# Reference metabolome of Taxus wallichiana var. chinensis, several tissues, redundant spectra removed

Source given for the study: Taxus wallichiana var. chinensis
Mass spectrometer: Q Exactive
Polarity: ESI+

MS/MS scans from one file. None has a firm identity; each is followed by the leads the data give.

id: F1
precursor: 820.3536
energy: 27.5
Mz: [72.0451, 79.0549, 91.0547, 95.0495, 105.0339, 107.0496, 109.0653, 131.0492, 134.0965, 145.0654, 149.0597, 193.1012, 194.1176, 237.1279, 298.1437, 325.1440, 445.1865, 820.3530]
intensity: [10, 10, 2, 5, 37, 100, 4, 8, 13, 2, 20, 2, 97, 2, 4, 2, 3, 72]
annotation: ["C3H6NO+", "C6H7+", null, "C6H7O+", "C7H5O+", "C7H7O+", null, "C9H7O+", "C9H12N+", null, "C9H9O2+", null, "C11H16NO2+", null, null, null, null, "C44H54NO14+ (precursor)"]
Assignment: Tentative composition C44H54NO14+.

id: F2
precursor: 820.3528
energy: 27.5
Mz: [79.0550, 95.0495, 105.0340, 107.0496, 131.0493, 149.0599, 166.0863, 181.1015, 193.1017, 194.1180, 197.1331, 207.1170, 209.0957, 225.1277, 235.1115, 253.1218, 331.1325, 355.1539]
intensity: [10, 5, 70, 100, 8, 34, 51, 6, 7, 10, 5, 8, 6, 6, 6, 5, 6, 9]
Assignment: Low-mass fragments fit 166.0863 C9H12NO2+, 107.0496 C7H7O+, 95.0495 C6H7O+.

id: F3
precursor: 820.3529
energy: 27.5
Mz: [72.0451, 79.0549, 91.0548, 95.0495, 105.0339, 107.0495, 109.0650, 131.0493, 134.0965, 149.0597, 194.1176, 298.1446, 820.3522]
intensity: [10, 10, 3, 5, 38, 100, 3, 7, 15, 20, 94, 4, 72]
annotation: ["C3H6NO+", "C6H7+", null, "C6H7O+", "C7H5O+", "C7H7O+", null, "C9H7O+", "C9H12N+", "C9H9O2+", "C11H16NO2+", "C18H20NO3+", "C44H54NO14+ (precursor)"]
Assignment: Tentative composition C44H54NO14+.

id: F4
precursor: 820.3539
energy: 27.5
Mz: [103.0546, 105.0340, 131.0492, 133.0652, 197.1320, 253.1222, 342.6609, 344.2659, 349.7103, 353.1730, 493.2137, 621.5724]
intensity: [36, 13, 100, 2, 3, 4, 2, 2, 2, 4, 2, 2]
annotation: ["C8H7+", "C7H5O+", "C9H7O+", null, null, "C17H17O2+", null, null, null, null, null, null]
Assignment: [M+NH4]+ of C44H50O14; a weak lead is CC(=O)OC1CC2OCC2(OC(C)=O)C2C(OC(C)=O)C3(C(C)(C)O)CC(OC(=O)C=Cc4ccccc4)C(C)=C3C(OC(=O)c3ccccc3)C(OC(C)=O)C12C or something close to it. Class: Prenol lipids.
Structure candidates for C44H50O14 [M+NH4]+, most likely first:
0.18 CC(=O)OC1CC2OCC2(OC(C)=O)C2C(OC(C)=O)C3(C(C)(C)O)CC(OC(=O)C=Cc4ccccc4)C(C)=C3C(OC(=O)c3ccccc3)C(OC(C)=O)C12C
0.82 something else

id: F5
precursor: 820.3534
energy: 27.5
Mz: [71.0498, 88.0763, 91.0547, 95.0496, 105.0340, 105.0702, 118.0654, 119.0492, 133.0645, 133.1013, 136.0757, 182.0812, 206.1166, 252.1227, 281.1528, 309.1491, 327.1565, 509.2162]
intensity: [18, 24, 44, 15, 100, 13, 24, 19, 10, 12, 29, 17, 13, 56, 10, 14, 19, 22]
annotation: ["C4H7O+", "C4H10NO+", "C7H7+", "C6H7O+", "C7H5O+", "C8H9+", "C8H8N+", "C8H7O+", "C9H9O+", "C10H13+", "C8H10NO+", "C9H12NO3+", null, "C13H18NO4+", null, "C20H21O3+", null, "C29H33O8+"]
Assignment: Tentatively Taxcultine, CCCC(=O)NC(c1ccccc1)C(O)C(=O)OC1CC2(O)C(OC(=O)c3ccccc3)C3C4(OC(C)=O)COC4CC(O)C3(C)C(=O)C(OC(C)=O)C(=C1C)C2(C)C (C44H53NO14, [M+H]+). Class: Prenol lipids.
Structure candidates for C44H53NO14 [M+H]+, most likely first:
0.63 Taxcultine, CCCC(=O)NC(c1ccccc1)C(O)C(=O)OC1CC2(O)C(OC(=O)c3ccccc3)C3C4(OC(C)=O)COC4CC(O)C3(C)C(=O)C(OC(C)=O)C(=C1C)C2(C)C
0.08 CC(=O)OC1C(=O)C2(C)C(O)CC3OCC3(OC(C)=O)C2C(OC(=O)c2ccccc2)C2(O)CC(OC(=O)C(O)C(NC(=O)C(C)C)c3ccccc3)C(C)=C1C2(C)C
0.29 something else

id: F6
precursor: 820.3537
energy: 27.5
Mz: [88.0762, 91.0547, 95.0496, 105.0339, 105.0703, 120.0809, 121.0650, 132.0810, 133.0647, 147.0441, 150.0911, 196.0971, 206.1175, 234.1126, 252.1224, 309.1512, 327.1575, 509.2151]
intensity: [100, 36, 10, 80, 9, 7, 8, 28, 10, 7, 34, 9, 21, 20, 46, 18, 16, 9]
annotation: ["C4H10NO+", "C7H7+", "C6H7O+", "C7H5O+", "C8H9+", "C8H10N+", "C8H9O+", "C9H10N+", "C9H9O+", "C9H7O2+", "C9H12NO+", "C10H14NO3+", "C12H16NO2+", "C13H16NO3+", "C13H18NO4+", "C23H19N+•", null, null]
Assignment: C44H54NO14+; most likely C44H53NO14 as [M+H]+. No structure assigned. Class: Prenol lipids.
Structure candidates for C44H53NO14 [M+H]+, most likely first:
0.29 Taxcultine, CCCC(=O)NC(c1ccccc1)C(O)C(=O)OC1CC2(O)C(OC(=O)c3ccccc3)C3C4(OC(C)=O)COC4CC(O)C3(C)C(=O)C(OC(C)=O)C(=C1C)C2(C)C
0.19 CC(=O)OC1C(=O)C2(C)C(O)CC3OCC3(OC(C)=O)C2C(OC(=O)c2ccccc2)C2(O)CC(OC(=O)C(O)C(NC(=O)C(C)C)c3ccccc3)C(C)=C1C2(C)C
0.09 CC(=O)OC1C(=O)C2(C)C(O)CC3OCC3(OC(C)=O)C2C(OC(=O)c2ccccc2)C2(O)CC(OC(=O)C(O)C(NC(=O)c3ccccc3)C(C)C)C(C)=C1C2(C)C
0.43 something else

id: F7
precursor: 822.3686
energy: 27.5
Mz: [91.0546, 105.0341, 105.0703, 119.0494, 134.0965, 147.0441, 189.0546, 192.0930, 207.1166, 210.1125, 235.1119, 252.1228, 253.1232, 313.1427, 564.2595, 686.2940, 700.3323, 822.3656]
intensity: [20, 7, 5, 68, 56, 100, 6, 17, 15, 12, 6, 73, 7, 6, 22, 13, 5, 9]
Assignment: Low-mass fragments fit 134.0965 C9H12N+, 91.0546 C7H7+. Commonly read as 91.0546 (benzyl or tropylium), though other structures fit.

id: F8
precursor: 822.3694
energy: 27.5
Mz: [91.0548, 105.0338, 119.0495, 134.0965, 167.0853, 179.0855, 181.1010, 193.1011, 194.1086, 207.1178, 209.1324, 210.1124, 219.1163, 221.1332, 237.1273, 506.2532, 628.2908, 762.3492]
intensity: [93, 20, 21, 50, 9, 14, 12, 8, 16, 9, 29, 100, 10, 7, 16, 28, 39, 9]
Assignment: Low-mass fragments fit 134.0965 C9H12N+.
